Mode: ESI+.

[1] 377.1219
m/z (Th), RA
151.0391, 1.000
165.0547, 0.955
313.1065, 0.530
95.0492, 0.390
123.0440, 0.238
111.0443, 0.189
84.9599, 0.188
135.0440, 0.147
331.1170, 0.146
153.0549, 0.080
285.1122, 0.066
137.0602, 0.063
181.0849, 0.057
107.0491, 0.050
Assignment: Losses from the precursor: CH2O2 to 331.1170, CH2O2 + H2O to 313.1065. Main product ions: 313.1065 C18H17O5+, 165.0547 C9H9O3+, 151.0391 C8H7O3+, 123.0440 C7H7O2+, 111.0443 C6H7O2+, 95.0492 C6H7O+. Best ion formula, uncertain: C19H21O8+. Retention time: 1.6 min.

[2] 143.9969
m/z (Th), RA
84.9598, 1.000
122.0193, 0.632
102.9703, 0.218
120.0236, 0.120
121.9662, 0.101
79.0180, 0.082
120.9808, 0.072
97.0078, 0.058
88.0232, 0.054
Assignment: Reads as inorganic or metal-containing ion. A better scan would help confirm this. Retention time: 1.5 min.

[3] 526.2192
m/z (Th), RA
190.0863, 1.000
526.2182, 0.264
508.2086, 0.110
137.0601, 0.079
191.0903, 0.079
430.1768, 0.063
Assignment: Losses from the precursor: H2O to 508.2086. Retention time: 1.6 min.

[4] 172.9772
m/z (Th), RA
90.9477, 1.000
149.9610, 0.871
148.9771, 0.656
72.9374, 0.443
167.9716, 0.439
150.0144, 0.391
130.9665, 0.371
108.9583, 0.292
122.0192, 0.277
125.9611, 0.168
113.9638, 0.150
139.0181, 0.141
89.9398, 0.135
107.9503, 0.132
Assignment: Reads as inorganic or metal-containing ion. Retention time: 1.5 min.

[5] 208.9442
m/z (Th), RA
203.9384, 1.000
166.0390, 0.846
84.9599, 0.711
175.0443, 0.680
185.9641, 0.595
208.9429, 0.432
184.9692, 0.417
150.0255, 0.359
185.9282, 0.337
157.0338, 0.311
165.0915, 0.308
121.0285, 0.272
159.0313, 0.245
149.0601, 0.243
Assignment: Reads as inorganic or metal-containing ion. A better scan would help confirm this. Retention time: 1.8 min.

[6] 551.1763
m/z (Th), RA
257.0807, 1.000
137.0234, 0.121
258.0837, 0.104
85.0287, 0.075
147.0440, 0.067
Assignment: Peaks explained: 257.0807 C15H13O4+, 147.0440 C9H7O2+, 137.0234 C7H5O3+, 85.0287 C4H5O2+. [M+H]+ of C26H30O13; probably Isoliquiritin apioside, O=C(C=Cc1ccc(OC2OC(CO)C(O)C(O)C2OC2OCC(O)(CO)C2O)cc1)c1ccc(O)cc1O or a near isomer. Class: Flavonoids. Retention time: 1.8 min.
Ranked candidates for C26H30O13 [M+H]+: Neoliquiritin 2''-apioside, O=C1CC(c2ccc(O)cc2)Oc2cc(OC3OC(CO)C(O)C(O)C3OC3OCC(O)(CO)C3O)ccc21: 0.26; Liquiritin apioside, O=C1CC(c2ccc(OC3OC(CO)C(O)C(O)C3OC3OCC(O)(CO)C3O)cc2)Oc2cc(O)ccc21: 0.16; Isoliquiritin apioside, O=C(C=Cc1ccc(OC2OC(CO)C(O)C(O)C2OC2OCC(O)(CO)C2O)cc1)c1ccc(O)cc1O: 0.09; Liguiritigenin-7-O-apiosyl-4'-O-glucoside, O=C1CC(c2ccc(OC3OC(CO)C(O)C(O)C3O)cc2)Oc2cc(OC3OCC(O)(CO)C3O)ccc21: 0.05; other: 0.44

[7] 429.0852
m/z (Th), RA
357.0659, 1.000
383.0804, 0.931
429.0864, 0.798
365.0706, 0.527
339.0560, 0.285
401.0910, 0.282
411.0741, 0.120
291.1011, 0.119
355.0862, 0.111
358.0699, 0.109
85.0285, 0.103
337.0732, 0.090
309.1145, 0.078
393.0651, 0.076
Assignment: Losses from the precursor: H2O to 411.0741, CO to 401.0910, CH2O2 to 383.0804, CH2O2 + H2O to 365.0706. Small ions: 85.0285 C4H5O2+. Retention time: 1.9 min.

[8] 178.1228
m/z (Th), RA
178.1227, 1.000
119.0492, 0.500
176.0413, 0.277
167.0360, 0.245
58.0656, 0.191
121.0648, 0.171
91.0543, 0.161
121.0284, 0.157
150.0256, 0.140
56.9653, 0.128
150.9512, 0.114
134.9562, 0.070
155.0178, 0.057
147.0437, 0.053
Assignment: Losses from the precursor: C3H9N to 119.0492. Fragments: 119.0492 C8H7O+, 58.0656 C3H8N+. Ion C11H16NO+, likely [M+H]+ of C11H15NO; structure open. Retention time: 1.8 min.

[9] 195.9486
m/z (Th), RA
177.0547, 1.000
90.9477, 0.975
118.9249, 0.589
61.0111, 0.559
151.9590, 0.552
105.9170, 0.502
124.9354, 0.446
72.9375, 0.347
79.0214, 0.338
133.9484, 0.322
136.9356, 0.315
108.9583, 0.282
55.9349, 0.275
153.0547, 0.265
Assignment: Reads as inorganic or metal-containing ion. Retention time: 1.6 min.

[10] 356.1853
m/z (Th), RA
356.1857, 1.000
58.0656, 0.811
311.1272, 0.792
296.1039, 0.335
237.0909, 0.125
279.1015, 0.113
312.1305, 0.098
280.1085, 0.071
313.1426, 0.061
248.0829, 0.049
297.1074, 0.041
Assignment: Losses from the precursor: C2H7N to 311.1272. Assigned ions: 311.1272 C19H19O4+, 279.1015 C18H15O3+, 237.0909 C16H13O2+, 58.0656 C3H8N+. [M]+ of C21H26NO4; a weak lead is COc1cc2c(cc1OC)-c1c(O)c(OC)cc3c1C(C2)[N+](C)(C)CC3 or something close to it. Retention time: 1.8 min.
Ranked candidates for C21H26NO4 [M]+: Xanthoplanine, COc1cc2c(cc1O)CC1c3c(cc(OC)c(OC)c3-2)CC[N+]1(C)C: 0.21; Menisperine, COc1ccc2c(c1O)-c1c(OC)c(OC)cc3c1C(C2)[N+](C)(C)CC3: 0.16; COc1cc2c(cc1OC)-c1c(O)c(OC)cc3c1C(C2)[N+](C)(C)CC3: 0.06; N-Methylcorydine, COc1cc2c3c(c1O)-c1c(ccc(OC)c1OC)CC3[N+](C)(C)CC2: 0.06; COc1ccc2c(c1O)-c1c(OC)c(OC)cc3c1C(C2)C[N+](C)(C)C3: 0.03; other: 0.48

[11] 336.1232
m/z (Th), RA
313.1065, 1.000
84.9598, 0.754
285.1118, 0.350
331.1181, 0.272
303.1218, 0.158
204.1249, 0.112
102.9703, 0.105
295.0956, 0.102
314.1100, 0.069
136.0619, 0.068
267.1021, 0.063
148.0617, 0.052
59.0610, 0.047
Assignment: Probably not a sample metabolite as such: calcium adduct ion, CaC14H22N3O4+. Retention time: 1.7 min.

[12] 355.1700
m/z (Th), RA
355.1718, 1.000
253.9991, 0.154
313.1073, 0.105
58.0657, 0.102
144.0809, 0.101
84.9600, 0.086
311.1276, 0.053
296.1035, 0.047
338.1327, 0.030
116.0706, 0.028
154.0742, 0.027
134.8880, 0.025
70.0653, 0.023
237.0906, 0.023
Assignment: Small ions: 144.0809 C10H10N+, 116.0706 C5H10NO2+, 70.0653 C4H8N+, 58.0657 C3H8N+. Commonly read as 70.0653 (proline immonium), though other structures fit. Retention time: 1.6 min.

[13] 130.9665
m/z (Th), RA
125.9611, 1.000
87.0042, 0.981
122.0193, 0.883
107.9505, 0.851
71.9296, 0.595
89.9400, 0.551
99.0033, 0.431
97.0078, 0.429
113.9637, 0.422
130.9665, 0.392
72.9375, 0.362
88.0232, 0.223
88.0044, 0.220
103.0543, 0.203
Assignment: Probably not a sample metabolite as such: iron adduct ion, FeC2H5NO2+. Retention time: 1.9 min.

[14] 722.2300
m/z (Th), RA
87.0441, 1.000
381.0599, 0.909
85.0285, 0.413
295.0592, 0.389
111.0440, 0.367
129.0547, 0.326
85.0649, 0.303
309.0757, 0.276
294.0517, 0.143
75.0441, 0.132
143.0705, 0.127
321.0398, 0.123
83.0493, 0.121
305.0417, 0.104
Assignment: Formula candidates: C33H40NO17+, score 0.54. If right, neutral C33H36O17, [M+NH4]+. Assuming C33H40NO17+: main product ions: 381.0599 C20H13O8+, 87.0441 C4H7O2+, 85.0285 C4H5O2+. Retention time: 1.8 min.

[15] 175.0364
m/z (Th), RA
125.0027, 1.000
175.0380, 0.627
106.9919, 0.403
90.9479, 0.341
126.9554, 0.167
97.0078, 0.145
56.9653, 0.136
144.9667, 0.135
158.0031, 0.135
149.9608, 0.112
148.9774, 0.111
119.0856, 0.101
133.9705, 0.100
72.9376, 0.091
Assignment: Composition C8H8NaO3+; not identified further. This ion alone may not settle the call. Much of the strong signal is not assigned to this ion. Retention time: 1.8 min.

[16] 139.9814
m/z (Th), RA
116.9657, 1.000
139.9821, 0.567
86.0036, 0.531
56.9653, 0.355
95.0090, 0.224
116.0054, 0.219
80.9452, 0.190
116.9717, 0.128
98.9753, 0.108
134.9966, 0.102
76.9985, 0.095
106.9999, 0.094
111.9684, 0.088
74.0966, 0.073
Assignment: Reads as inorganic or metal-containing ion. A better scan would help confirm this. Retention time: 1.8 min.

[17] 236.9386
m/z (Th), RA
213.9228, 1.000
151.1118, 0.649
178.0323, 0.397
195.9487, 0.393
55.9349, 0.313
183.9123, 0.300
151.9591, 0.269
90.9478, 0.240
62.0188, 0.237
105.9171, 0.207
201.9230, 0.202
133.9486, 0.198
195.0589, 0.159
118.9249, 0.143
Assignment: Reads as inorganic or metal-containing ion. Retention time: 1.4 min.

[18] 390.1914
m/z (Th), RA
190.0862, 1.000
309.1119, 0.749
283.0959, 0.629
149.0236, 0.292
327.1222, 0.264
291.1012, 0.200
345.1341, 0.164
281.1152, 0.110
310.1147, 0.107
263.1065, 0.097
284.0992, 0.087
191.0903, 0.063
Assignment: Losses from the precursor: C2H7N to 345.1341. Best ion formula, uncertain: C21H28NO6+. Retention time: 1.9 min.

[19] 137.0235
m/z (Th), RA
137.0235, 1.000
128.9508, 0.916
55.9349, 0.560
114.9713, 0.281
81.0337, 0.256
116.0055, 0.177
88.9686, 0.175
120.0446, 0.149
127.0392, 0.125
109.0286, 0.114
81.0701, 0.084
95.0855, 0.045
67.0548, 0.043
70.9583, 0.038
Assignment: Reads as inorganic or metal-containing ion. Retention time: 1.9 min.

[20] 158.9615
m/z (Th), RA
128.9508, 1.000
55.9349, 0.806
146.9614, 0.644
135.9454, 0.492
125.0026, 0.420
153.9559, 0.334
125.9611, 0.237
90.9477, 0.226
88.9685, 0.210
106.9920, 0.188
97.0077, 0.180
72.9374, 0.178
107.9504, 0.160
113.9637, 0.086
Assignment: Reads as inorganic or metal-containing ion. Retention time: 1.9 min.

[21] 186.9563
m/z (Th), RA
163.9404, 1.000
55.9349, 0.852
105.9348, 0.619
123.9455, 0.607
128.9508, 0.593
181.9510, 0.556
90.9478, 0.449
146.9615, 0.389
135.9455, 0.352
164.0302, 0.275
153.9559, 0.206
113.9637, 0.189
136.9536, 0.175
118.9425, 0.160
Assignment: Reads as inorganic or metal-containing ion. Retention time: 1.9 min.

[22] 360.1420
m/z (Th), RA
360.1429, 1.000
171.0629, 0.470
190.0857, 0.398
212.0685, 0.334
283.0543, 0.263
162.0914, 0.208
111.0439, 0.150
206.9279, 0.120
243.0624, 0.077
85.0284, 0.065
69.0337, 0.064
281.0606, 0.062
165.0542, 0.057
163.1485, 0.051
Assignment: Best ion formula, uncertain: C17H23NNaO6+. This ion alone may not settle the call. Retention time: 1.6 min.

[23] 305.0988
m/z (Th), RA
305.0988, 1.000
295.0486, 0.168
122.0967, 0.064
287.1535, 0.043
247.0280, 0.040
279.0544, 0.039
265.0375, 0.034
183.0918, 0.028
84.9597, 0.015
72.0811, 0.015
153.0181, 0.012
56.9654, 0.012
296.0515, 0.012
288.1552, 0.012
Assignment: Small ions: 72.0811 C4H10N+. Retention time: 1.5 min.

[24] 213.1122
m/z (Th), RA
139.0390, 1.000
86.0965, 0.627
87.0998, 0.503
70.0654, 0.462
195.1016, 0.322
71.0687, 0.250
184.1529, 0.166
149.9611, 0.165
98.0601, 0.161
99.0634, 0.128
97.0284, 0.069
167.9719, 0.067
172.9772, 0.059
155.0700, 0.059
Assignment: Losses from the precursor: H2O to 195.1016. Small ions: 139.0390 C7H7O3+, 97.0284 C5H5O2+, 70.0654 C4H8N+. Commonly read as 70.0654 (proline immonium), though other structures fit. Retention time: 1.7 min.

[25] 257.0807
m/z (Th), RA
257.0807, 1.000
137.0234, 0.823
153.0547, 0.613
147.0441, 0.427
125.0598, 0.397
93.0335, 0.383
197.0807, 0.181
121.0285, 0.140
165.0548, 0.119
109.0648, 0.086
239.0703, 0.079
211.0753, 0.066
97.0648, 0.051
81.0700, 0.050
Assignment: Composition C15H13O4+; not identified further. A better scan would help confirm this. Retention time: 1.7 min.

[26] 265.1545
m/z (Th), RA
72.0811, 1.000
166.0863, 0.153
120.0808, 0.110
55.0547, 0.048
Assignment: [M+H]+ of C14H20N2O3; probably Valylphenylalanine, CC(C)C(N)C(=O)NC(Cc1ccccc1)C(=O)O or a near isomer. Class: Carboxylic acids and derivatives. Retention time: 1.5 min.
Ranked candidates for C14H20N2O3 [M+H]+: Valylphenylalanine, CC(C)C(N)C(=O)NC(Cc1ccccc1)C(=O)O: 0.77; other: 0.23

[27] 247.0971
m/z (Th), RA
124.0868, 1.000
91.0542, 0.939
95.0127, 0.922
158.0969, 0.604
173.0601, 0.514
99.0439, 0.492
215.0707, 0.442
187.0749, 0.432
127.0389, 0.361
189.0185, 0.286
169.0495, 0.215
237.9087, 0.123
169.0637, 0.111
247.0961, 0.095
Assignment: Losses from the precursor: CH4O to 215.0707, C2H4O2 to 187.0749, C6H6 to 169.0495. Small ions: 127.0389 C6H7O3+, 124.0868 C6H10N3+, 95.0127 C5H3O2+, 91.0542 C7H7+. Commonly read as 91.0542 (benzyl or tropylium), though other structures fit. Retention time: 1.6 min.

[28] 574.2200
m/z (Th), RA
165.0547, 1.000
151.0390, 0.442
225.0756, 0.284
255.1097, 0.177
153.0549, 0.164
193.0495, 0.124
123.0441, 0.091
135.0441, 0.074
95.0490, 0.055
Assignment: Small ions: 153.0549 C8H9O3+, 123.0441 C7H7O2+, 95.0490 C6H7O+. Retention time: 1.5 min.

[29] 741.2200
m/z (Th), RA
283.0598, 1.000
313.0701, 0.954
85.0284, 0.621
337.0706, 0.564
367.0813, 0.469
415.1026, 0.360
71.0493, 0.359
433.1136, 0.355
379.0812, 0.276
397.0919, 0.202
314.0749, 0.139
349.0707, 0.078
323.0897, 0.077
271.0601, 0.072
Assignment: Assigned ions: 313.0701 C17H13O6+, 283.0598 C16H11O5+, 85.0284 C4H5O2+. [M+H]+ of C33H40O19; a weak lead is 7-O-[alpha-rhamnosyl-(1->2)-glucosyl]isovitexin, CC1OC(OC2C(Oc3cc4oc(-c5ccc(O)cc5)cc(=O)c4c(O)c3C3OC(CO)C(O)C(O)C3O)OC(CO)C(O)C2O)C(O)C(O)C1O or something close to it. Class: Flavonoids. Retention time: 1.4 min.
Ranked candidates for C33H40O19 [M+H]+: 7-O-[alpha-rhamnosyl-(1->2)-glucosyl]isovitexin, CC1OC(OC2C(Oc3cc4oc(-c5ccc(O)cc5)cc(=O)c4c(O)c3C3OC(CO)C(O)C(O)C3O)OC(CO)C(O)C2O)C(O)C(O)C1O: 0.21; CC1OC(OCC2OC(Oc3cc4oc(-c5ccc(O)cc5)cc(=O)c4c(O)c3C3OC(CO)C(O)C(O)C3O)C(O)C(O)C2O)C(O)C(O)C1O: 0.04; other: 0.75

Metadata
Mass spectrometer: Q-Exactive plus
Preparation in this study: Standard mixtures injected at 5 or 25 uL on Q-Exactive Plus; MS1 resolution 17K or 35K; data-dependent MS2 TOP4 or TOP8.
Run details: method: MS1 resolution 17K, TOP8; run type: standard; dose: concentration level 1; material: NIH standard mixture
Title: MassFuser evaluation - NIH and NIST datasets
